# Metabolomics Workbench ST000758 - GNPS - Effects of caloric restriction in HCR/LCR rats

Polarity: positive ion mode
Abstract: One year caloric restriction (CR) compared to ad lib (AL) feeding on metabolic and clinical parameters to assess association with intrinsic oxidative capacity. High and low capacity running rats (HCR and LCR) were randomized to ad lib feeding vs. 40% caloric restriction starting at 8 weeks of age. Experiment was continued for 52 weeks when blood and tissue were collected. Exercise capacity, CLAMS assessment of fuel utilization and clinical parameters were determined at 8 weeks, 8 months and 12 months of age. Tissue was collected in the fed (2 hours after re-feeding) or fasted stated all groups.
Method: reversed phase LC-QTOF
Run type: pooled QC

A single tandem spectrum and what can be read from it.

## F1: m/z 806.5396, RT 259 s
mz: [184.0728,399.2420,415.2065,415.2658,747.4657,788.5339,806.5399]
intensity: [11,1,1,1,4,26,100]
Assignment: Mass differences fit H2O to 788.5339, C3H9N to 747.4657.
